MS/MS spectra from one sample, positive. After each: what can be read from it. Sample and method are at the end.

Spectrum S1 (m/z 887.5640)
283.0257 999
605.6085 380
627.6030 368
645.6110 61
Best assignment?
Best ion formula, uncertain: C45H85NaO13P+. It comes off at 19.0 min.

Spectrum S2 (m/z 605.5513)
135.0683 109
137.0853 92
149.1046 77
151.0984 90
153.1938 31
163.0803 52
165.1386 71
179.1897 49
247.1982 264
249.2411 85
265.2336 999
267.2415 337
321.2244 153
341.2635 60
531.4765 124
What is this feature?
Best ion formula, uncertain: C39H73O4+. A better scan would help confirm this. Some main peaks are unassigned, so the spectrum may be mixed. It comes off at 19.2 min.

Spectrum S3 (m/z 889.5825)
280.9849 37
299.0234 63
341.3743 52
345.3404 112
443.2157 34
457.3828 33
519.3360 31
545.4139 54 C34H58O3P+
583.3444 70
604.0668 55
605.4180 114 C32H62O8P+
625.1941 37
629.5375 999 C37H73O7+
637.5262 37
647.5650 71 C41H75O5+
704.3543 57
727.6583 35
745.4715 99
804.6506 320
821.6017 44
829.7092 42
851.5706 84
870.7665 46
871.6640 185
What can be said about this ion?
Tentatively the lipid PI 38:3 (C47H85O13P, [M+H]+). A better scan would help confirm this. Confidence 0.69. It comes off at 18.0 min.

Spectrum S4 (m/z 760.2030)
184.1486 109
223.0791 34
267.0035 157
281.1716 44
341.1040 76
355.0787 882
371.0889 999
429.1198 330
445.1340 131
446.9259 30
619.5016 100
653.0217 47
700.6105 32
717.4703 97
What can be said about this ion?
Reads as siloxane background ion. A better scan would help confirm this. Confidence 0.93. It comes off at 18.1 min.

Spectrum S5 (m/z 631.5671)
93.0703 86 C7H9+
95.0858 720 C7H11+
97.0651 134 C6H9O+
97.1015 242 C7H13+
105.0700 42 C8H9+
107.0859 87 C8H11+
109.1015 456 C8H13+
111.1172 134 C8H15+
119.0859 64 C9H11+
121.1015 160 C9H13+
123.1173 244 C9H15+
125.1329 42 C9H17+
133.1015 103 C10H13+
135.1172 99 C10H15+
137.1330 114 C10H17+
147.1172 54 C11H15+
149.1330 43 C11H17+
151.1491 52 C11H19+
161.1330 143 C12H17+
165.1639 44 C12H21+
175.1485 63 C13H19+
191.1804 49 C14H23+
207.2120 44 C15H27+
267.2690 125 C18H35O+
273.2588 129 C20H33+
341.3060 999 C21H41O3+
395.3165 131 C24H43O4+
631.5690 974 C41H75O4+ precursor
Annotation?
Likely formula C41H76O5 ([M+H-H2O]+, ion C41H75O4+). Confidence 0.91. It comes off at 19.7 min.

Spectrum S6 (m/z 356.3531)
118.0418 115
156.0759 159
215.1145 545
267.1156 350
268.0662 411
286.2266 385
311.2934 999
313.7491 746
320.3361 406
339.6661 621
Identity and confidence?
Best ion formula, uncertain: C22H46NO2+. Some main peaks are unassigned, so the spectrum may be mixed. It comes off at 19.3 min.

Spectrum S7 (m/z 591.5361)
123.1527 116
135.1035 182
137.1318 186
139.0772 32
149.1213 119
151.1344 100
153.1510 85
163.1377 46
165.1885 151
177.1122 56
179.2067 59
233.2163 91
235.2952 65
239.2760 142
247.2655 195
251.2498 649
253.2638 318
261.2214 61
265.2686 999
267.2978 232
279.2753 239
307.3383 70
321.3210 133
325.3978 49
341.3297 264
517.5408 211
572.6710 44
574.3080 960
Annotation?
Best ion formula, uncertain: C38H71O4+. Some main peaks are unassigned, so the spectrum may be mixed. It comes off at 18.0 min.

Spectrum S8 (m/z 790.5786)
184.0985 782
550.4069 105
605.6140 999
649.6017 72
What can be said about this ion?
Best ion formula, uncertain: C46H81NO7P+. A better scan would help confirm this. It comes off at 19.3 min.

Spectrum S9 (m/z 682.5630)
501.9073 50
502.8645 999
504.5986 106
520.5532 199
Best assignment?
The ion is C40H76NO7+. A better scan would help confirm this. Some main peaks are unassigned, so the spectrum may be mixed. It comes off at 19.2 min.

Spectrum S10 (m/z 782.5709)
184.0433 999
598.5291 89
599.5899 39
721.5138 80
722.5243 616 C42H75O7P+•
723.5320 217 C42H76O7P+ (loss of C2H5NO)
Best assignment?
Best ion formula, uncertain: C44H81NO8P+. Confidence 0.86. It comes off at 18.8 min.

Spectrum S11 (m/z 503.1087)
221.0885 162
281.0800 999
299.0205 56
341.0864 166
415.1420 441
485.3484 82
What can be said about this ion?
Reads as siloxane background ion. A better scan would help confirm this. Confidence 0.93. It comes off at 18.9 min.

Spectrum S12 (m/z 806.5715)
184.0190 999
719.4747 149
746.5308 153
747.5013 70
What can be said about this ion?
Best ion formula, uncertain: C46H81NO8P+. A better scan would help confirm this. Some main peaks are unassigned, so the spectrum may be mixed. It comes off at 18.2 min.

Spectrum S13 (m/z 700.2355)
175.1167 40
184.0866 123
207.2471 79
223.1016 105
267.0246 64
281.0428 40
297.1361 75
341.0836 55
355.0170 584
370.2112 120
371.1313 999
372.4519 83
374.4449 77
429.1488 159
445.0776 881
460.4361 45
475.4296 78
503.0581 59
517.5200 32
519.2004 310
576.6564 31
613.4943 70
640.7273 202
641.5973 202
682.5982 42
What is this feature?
Reads as siloxane background ion. A better scan would help confirm this. Confidence 0.93. It comes off at 18.5 min.

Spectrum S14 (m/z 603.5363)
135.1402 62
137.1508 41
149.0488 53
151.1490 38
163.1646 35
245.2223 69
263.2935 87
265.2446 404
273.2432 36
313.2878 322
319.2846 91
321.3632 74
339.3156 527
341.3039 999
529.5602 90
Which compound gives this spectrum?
Best ion formula, uncertain: C39H71O4+. It comes off at 17.7 min.

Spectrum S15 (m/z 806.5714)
184.0240 999 C7H6NO5+
719.4572 430
746.4871 213
747.5250 77
What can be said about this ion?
Tentatively the lipid PC 38:6 (C46H80NO8P, [M+H]+). A better scan would help confirm this. Confidence 0.67. It comes off at 17.8 min.

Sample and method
Source: Homo sapiens
Mass spectrometer: LTQ Orbitrap Velos
Study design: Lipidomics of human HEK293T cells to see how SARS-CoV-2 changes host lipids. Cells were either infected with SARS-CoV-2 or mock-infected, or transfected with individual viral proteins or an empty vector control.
Sample: material: cells; time: 48 h; treatment: GFP plasmid; strain: HEK293T
Project: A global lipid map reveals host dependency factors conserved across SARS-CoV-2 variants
